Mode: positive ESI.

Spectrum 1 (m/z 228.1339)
30-100%: m/z 138.1022 [C7H12N3+ (C3H6O3 lost)], 182.0921 [C8H12N3O2+ (C2H6O lost)]
5-30%: m/z 70.0655 [C4H8N+ (C6H10N2O3 lost)], 94.0658 [C6H8N+ (C4H10N2O3 lost)], 95.0616, 111.0921 [C6H11N2+ (C4H7NO3 lost)], 121.0752 [C7H9N2+ (C3H9NO3 lost)], 136.0854, 139.1054, 141.1003, 154.0972 [C7H12N3O+ (C3H6O2 lost)], 181.0981 [C9H13N2O2+ (CH5NO lost)], 183.0996, 228.1355 [C10H18N3O3+ precursor]
Interpretation: Tentative composition C10H18N3O3+. RT 0.6 min.

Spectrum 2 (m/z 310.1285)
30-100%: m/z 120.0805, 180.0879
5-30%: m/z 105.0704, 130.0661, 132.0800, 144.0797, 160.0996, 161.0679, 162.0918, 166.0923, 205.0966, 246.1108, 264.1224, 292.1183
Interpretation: Tentative composition C15H20NO6+. RT 0.5 min.

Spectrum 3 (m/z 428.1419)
30-100%: m/z 152.0563, 296.0986 [C11H14N5O5+ (C5H8O4 lost)]
5-30%: m/z 166.1234 [C10H16NO+], 230.1376, 258.1325, 260.0768, 276.1432, 278.0887 [C11H12N5O4+ (C5H10O5 lost)], 297.1021
0-5%: m/z 136.0724 [C3H10N3O3+], 153.0578, 168.1142, 204.0880, 251.1010
Interpretation: C16H22N5O9+; most likely C16H21N5O9 as [M+H]+. No structure assigned. Likely class: Purine nucleosides. RT 0.5 min.
Structure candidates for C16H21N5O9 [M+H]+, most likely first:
O=C1OC(CO)C(O)CC1Nc1nc2c(ncn2C2OC(CO)C(O)C2O)c(=O)[nH]1: 0.17
other: 0.83

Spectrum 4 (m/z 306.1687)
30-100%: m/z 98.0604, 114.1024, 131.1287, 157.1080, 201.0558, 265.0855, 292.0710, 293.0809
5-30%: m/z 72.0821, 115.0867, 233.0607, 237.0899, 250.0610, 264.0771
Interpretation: By mass alone: 157.1080 C6H13N4O+, 131.1287 C5H15N4+, 115.0867 C5H11N2O+, 114.1024 C5H12N3+, 98.0604 C5H8NO+. Formula: undetermined. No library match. RT 3.6 min.

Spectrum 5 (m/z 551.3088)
30-100%: m/z 265.0864 [C17H13O3+], 534.2803 [C28H36N7O4+ (NH3 lost)], 551.3097 [C28H39N8O4+ precursor]
5-30%: m/z 114.1031 [C5H12N3+], 131.1279, 266.0871, 276.1573 [C12H18N7O+], 291.0638 [C16H9N3O3+•], 379.1598, 421.1890 [C26H23N5O+•], 492.2618 [C27H34N5O4+ (CH5N3 lost)], 509.2886 [C27H37N6O4+ (CH2N2 lost)], 510.2910, 535.2854
Interpretation: Tentatively Hordatine A, NC(N)=NCCCCNC(=O)C=Cc1ccc2c(c1)C(C(=O)NCCCCN=C(N)N)C(c1ccc(O)cc1)O2 (C28H38N8O4, [M+H]+). Likely class: 2-arylbenzofuran flavonoids. RT 3.5 min.
Structure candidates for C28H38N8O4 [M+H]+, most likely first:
Hordatine A, NC(N)=NCCCCNC(=O)C=Cc1ccc2c(c1)C(C(=O)NCCCCN=C(N)N)C(c1ccc(O)cc1)O2: 0.65
NNC=NCCCCNC(=O)C=Cc1ccc2c(c1)C(C(=O)NCCCCN=CNN)C(c1ccc(O)cc1)O2: 0.04
other: 0.31

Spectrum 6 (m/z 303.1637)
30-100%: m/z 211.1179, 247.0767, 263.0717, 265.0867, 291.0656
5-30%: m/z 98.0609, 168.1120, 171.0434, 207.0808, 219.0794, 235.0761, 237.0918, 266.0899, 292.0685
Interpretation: Formula: undetermined. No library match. RT 3.6 min.

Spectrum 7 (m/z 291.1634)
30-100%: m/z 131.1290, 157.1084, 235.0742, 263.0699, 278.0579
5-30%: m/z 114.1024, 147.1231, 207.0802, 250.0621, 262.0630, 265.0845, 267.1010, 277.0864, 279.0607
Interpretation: By mass alone: 131.1290 C5H15N4+, 114.1024 C5H12N3+. Formula: undetermined. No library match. RT 3.3 min.

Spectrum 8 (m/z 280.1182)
30-100%: m/z 120.0816 [C8H10N+ (C6H8O5 lost)], 131.0575, 132.0805 [C9H10N+ (C5H8O5 lost)], 144.0807 [C10H10N+ (C4H8O5 lost)], 156.0800 [C11H10N+ (C3H8O5 lost)], 234.1130 [C13H16NO3+ (CH2O2 lost)]
5-30%: m/z 87.0321, 91.0545 [C7H7+ (C7H11NO5 lost)], 103.0551 [C8H7+ (C6H11NO5 lost)], 105.0706 [C8H9+ (C6H9NO5 lost)], 130.0641 [C9H8N+ (C5H10O5 lost)], 136.0742, 150.0769 [C5H12NO4+ (C9H6O lost)], 216.0997
Interpretation: C14H18NO5+; most likely C14H17NO5 as [M+H]+. No structure assigned. RT 0.6 min.

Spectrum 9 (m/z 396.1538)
30-100%: m/z 249.0851 [C10H14N2NaO4+ (C9H9NO lost)], 396.1538 [C19H23N3NaO5+ precursor]
5-30%: m/z 86.0965 [C5H12N+], 231.0717
0-5%: m/z 293.0790 [C16H14NaO4+ (C3H9N3O lost)]
Interpretation: C19H23N3NaO5+; most likely C19H23N3O5 as [M+Na]+. No structure assigned. Another ion of the same compound would help confirm this. RT 3.7 min.

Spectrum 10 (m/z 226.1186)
30-100%: m/z 181.0972 [C9H13N2O2+ (CH3NO lost)]
5-30%: m/z 70.0657 [C4H8N+ (C6H8N2O3 lost)], 84.0441 [C4H6NO+ (C6H10N2O2 lost)], 125.0710 [C6H9N2O+ (C4H7NO2 lost)], 153.1020 [C8H13N2O+ (C2H3NO2 lost)], 182.1002, 209.0915 [C10H13N2O3+ (NH3 lost)]
0-5%: m/z 135.0273, 137.0723, 152.0714, 153.0390, 178.0719
Interpretation: C10H16N3O3+; most likely C10H15N3O3 as [M+H]+. No structure assigned. Likely class: Carboxylic acids and derivatives. RT 0.5 min.
Structure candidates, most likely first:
NC(=O)CCC1NC(=O)C2CCCN2C1=O as [M+H]+ (in silico): 0.17
NC(=O)C1CCC(=O)N2CCCC2C(=O)N1 as [M+H]+: 0.06
1,7-diazatricyclo[7.3.0.03,7]dodecane-2,6,8-trione, O=C1C2CCC(=O)N2C(=O)C2CCCN12 as [M+NH4]+: 0.03
other: 0.74

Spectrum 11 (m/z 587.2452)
30-100%: m/z 263.1400 [C14H19N2O3+], 341.1509, 389.1704 [C20H25N2O6+ (C6H14O7 lost)]
5-30%: m/z 246.1159, 264.1234 [C14H18NO4+], 342.1507, 371.1570, 407.1800 [C20H27N2O7+ (C6H12O6 lost)], 426.1740 [C20H28NO9+ (C6H11NO4 lost)], 551.2245 [C26H35N2O11+ (2 H2O lost)], 552.2316, 558.0089, 569.2367, 585.3710
Interpretation: Tentative composition C26H39N2O13+. RT 3.0 min.

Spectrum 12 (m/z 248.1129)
30-100%: m/z 168.1019 [C9H14NO2+ (CH4O4 lost)], 186.1124 [C9H16NO3+ (CH2O3 lost)]
5-30%: m/z 87.0318, 114.0913 [C6H12NO+ (C4H6O5 lost)], 118.0863 [C5H12NO2+ (C5H6O4 lost)], 131.0575, 142.0878, 184.0972 [C9H14NO3+ (CH2O2 + H2O lost)], 187.1161, 202.1074 [C9H16NO4+ (CH2O2 lost)], 212.0912 [C10H14NO4+ (2 H2O lost)], 214.1079, 230.1025 [C10H16NO5+ (H2O lost)], 232.1183
Interpretation: Composition C10H18NO6+; not identified further. This scan alone may not settle the call. RT 0.3 min.

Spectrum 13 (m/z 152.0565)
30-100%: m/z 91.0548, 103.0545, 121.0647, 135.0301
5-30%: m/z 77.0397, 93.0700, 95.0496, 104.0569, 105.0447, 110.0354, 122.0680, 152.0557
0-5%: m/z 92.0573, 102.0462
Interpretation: Composition C5H6N5O+; not identified further. Some main peaks are unassigned, so the spectrum may be mixed. RT 0.4 min.

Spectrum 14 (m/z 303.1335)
30-100%: m/z 195.0909 [C13H11N2+ (C3H8O4 lost)]
5-30%: m/z 196.0954, 225.1023 [C14H13N2O+ (C2H6O3 lost)], 267.1146, 285.1256, 303.1322 [C16H19N2O4+ precursor]
0-5%: m/z 206.0885, 207.0896, 224.0946, 286.1227
Interpretation: Tentatively Aspergillspin B, OCC(O)C(O)CC(O)c1nccc2c1[nH]c1ccccc12 (C16H18N2O4, [M+H]+). Likely class: Harmala alkaloids. RT 2.0 min.
Structure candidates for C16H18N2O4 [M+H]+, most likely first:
Aspergillspin B, OCC(O)C(O)CC(O)c1nccc2c1[nH]c1ccccc12: 0.63
other: 0.37

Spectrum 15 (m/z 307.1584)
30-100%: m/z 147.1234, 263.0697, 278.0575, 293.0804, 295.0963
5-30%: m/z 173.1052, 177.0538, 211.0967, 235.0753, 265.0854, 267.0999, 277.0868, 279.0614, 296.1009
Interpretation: Reads as metal adduct ion. RT 3.2 min.

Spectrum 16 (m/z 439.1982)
30-100%: m/z 157.1093, 265.0858 [C17H13O3+ (C6H14N4O2 lost)], 291.0654 [C18H11O4+ (C5H16N4O lost)], 439.1979 [C23H27N4O5+ precursor]
5-30%: m/z 98.0602 [C5H8NO+], 115.0860 [C5H11N2O+], 237.0905 [C16H13O2+], 239.1069 [C16H15O2+], 247.0749 [C17H11O2+ (C6H16N4O3 lost)], 263.0725, 266.0884, 283.0969 [C17H15O4+ (C6H12N4O lost)], 292.0677, 421.1876 [C23H25N4O4+ (H2O lost)]
Interpretation: [M+H]+ of C23H26N4O5; a weak lead is NC(N)=NCCCCNC(=O)C1c2cc(C=CC(=O)O)ccc2OC1c1ccc(O)cc1 or something close to it. RT 4.0 min.
Structure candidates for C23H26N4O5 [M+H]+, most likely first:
NC(N)=NCCCCNC(=O)C1c2cc(C=CC(=O)O)ccc2OC1c1ccc(O)cc1: 0.38
NC(N)=NCCCCNC(=O)C=Cc1ccc2c(c1)C(C(=O)O)C(c1ccc(O)cc1)O2: 0.07
N=C(N)NCCCCNC(=O)C1C(=Cc2ccc(O)cc2)C(=O)OC1c1ccc(O)cc1 (in silico): 0.03
other: 0.52

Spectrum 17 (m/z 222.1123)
30-100%: m/z 118.0648 [C8H8N+ (C4H8O3 lost)], 119.0732 [C8H9N+•], 158.0956 [C11H12N+ (CH2O2 + H2O lost)], 176.1069 [C11H14NO+ (CH2O2 lost)]
5-30%: m/z 91.0542 [C7H7+ (C5H9NO3 lost)], 103.0544 [C8H7+ (C4H9NO3 lost)], 105.0698 [C8H9+ (C4H7NO3 lost)], 117.0673, 120.0784, 129.0720, 130.0658 [C9H8N+ (C3H8O3 lost)], 143.0714, 159.0987, 177.1121
Interpretation: Tentatively 2-(2-oxopropylamino)-3-phenylpropanoic acid, CC(=O)CNC(Cc1ccccc1)C(=O)O (C12H15NO3, [M+H]+). Likely class: Carboxylic acids and derivatives. RT 0.6 min.
Structure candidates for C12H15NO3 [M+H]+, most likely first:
2-(2-oxopropylamino)-3-phenylpropanoic acid, CC(=O)CNC(Cc1ccccc1)C(=O)O: 0.63
other: 0.37

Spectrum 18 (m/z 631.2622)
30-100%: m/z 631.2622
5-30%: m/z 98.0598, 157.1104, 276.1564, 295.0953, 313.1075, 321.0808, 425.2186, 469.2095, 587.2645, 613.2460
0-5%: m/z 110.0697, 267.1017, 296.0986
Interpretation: Precursor loses C6H10O5 to 469.2095. By mass alone: 98.0598 C5H8NO+. Formula: undetermined. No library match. RT 3.5 min.

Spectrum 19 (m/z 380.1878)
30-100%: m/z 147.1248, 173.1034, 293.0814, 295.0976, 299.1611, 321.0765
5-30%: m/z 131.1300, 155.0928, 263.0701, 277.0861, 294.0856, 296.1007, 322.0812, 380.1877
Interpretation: By mass alone: 173.1034 C6H13N4O2+, 155.0928 C6H11N4O+. Formula: undetermined. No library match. RT 3.0 min.

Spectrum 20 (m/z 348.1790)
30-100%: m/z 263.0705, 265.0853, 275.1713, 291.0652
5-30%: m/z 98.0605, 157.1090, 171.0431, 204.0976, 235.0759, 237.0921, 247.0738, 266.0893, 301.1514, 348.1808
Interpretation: By mass alone: 98.0605 C5H8NO+. Formula: undetermined. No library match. RT 3.4 min.

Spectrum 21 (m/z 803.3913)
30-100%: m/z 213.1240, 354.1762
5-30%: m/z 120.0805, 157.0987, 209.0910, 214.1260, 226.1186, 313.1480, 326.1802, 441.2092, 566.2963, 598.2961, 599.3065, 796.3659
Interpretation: By mass alone: 120.0805 C8H10N+. Formula: undetermined. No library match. RT 4.2 min.

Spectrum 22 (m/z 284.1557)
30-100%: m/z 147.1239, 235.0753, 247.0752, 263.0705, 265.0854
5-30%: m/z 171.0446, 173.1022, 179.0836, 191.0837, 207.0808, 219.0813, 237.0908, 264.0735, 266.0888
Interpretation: By mass alone: 147.1239 C5H15N4O+. Formula: undetermined. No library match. RT 3.4 min.

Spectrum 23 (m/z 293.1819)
30-100%: m/z 114.1015, 173.1394 [C7H17N4O+ (C4H8O4 lost)], 198.1129 [C10H16NO3+ (CH9N3O2 lost)], 216.1220, 234.1343 [C10H20NO5+ (CH5N3 lost)], 257.1620, 293.1821 [C11H25N4O5+ precursor]
5-30%: m/z 84.0813 [C5H10N+], 97.0758 [C5H9N2+ (C6H16N2O5 lost)], 104.1068 [C5H14NO+ (C6H11N3O4 lost)], 131.1282 [C5H15N4+ (C6H10O5 lost)], 144.1015 [C7H14NO2+ (C4H11N3O3 lost)], 156.1030, 180.1037
Interpretation: C11H25N4O5+; most likely C11H24N4O5 as [M+H]+. No structure assigned. RT 0.2 min.
Structure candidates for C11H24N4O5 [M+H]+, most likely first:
NC(N)=NCCCCNCC(=O)C(O)C(O)C(O)CO (in silico): 0.06
NC(N)=NCCCCNC(C=O)C(O)C(O)C(O)CO (in silico): 0.05
other: 0.89

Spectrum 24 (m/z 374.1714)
30-100%: m/z 120.0804 [C8H10N+], 181.0968 [C9H13N2O2+ (C10H11NO3 lost)], 209.0909
5-30%: m/z 70.0656 [C4H8N+], 84.0447 [C4H6NO+], 166.0864 [C9H12NO2+], 182.1008, 263.1385 [C14H19N2O3+ (C5H5NO2 lost)]
0-5%: m/z 103.0543, 121.0834, 131.0494, 149.0596, 210.0951, 295.0988
Interpretation: C19H24N3O5+; most likely C19H23N3O5 as [M+H]+. No structure assigned. RT 3.7 min.
Structure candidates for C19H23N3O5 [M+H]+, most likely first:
O=C1CCC(C(=O)N2CCCC2C(=O)NC(Cc2ccccc2)C(=O)O)N1 (in silico): 0.12
O=C1CCC(C(=O)NC(Cc2ccccc2)C(=O)N2CCCC2C(=O)O)N1: 0.05
other: 0.83

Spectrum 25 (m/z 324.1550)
30-100%: m/z 181.0976 [C9H13N2O2+ (C6H9NO3 lost)]
5-30%: m/z 70.0665, 84.0458, 105.0709, 110.0711 [C5H8N3+], 116.0701 [C5H10NO2+], 118.0649 [C8H8N+], 120.0823, 132.0807 [C9H10N+ (C6H12N2O5 lost)], 145.0271, 160.0730, 177.0571 [C13H7N+•], 209.0921 [C10H13N2O3+ (C5H9NO2 lost)], 264.1266
Interpretation: C15H22N3O5+; most likely C15H21N3O5 as [M+H]+. No structure assigned. RT 0.6 min.
Structure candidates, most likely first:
O=C1CCC(C(=O)N2CCCC2C(=O)N2CCCC2C(=O)O)N1 as [M+H]+ (in silico): 0.15
Glu-Pro-Pro, NC(CCC(=O)O)C(=O)N1CCCC1C(=O)N1CCCC1C(=O)O as [M+H-H2O]+: 0.06
other: 0.79

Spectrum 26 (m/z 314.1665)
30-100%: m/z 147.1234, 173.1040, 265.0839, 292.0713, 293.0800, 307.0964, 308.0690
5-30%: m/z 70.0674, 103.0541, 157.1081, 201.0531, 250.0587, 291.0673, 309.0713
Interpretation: By mass alone: 147.1234 C5H15N4O+, 103.0541 C8H7+. Formula: undetermined. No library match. RT 3.5 min.

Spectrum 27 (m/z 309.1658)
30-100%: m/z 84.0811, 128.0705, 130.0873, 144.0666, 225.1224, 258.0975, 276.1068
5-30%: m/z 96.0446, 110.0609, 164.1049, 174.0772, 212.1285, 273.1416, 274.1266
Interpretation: C12H25N2O7+; most likely C12H24N2O7 as [M+H]+. No structure assigned. RT 0.2 min.

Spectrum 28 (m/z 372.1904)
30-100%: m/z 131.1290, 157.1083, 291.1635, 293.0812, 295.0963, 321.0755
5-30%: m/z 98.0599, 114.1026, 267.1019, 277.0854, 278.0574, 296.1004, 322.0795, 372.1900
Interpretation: By mass alone: 157.1083 C6H13N4O+, 131.1290 C5H15N4+, 114.1026 C5H12N3+, 98.0599 C5H8NO+. Formula: undetermined. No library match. RT 3.1 min.

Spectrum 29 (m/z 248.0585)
30-100%: m/z 138.0374 [C7H8NS+ (C2H6O5 lost)], 184.0427 [C8H10NO2S+ (CH2O2 + H2O lost)]
5-30%: m/z 86.0981, 98.0598 [C5H8NO+ (C4H6O4S lost)], 112.0211 [C5H6NS+ (C4H8O5 lost)], 120.0790, 121.0659, 144.0655 [C6H10NO3+ (C3H4O2S lost)], 156.0474 [C7H10NOS+ (C2H4O4 lost)], 158.0277 [C6H8NO2S+ (C3H6O3 lost)], 185.0396, 186.0385, 230.0472 [C9H12NO4S+ (H2O lost)]
0-5%: m/z 110.0690
Interpretation: Tentative composition C9H14NO5S+. Likely class: Carboxylic acids and derivatives. RT 0.6 min.

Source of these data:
Source given for the study: food metagenome
MS platform: maXis
Material: Pilsner beer
Method: dilution 1x
Dataset: GFOP - subsets - Qemistree
Repository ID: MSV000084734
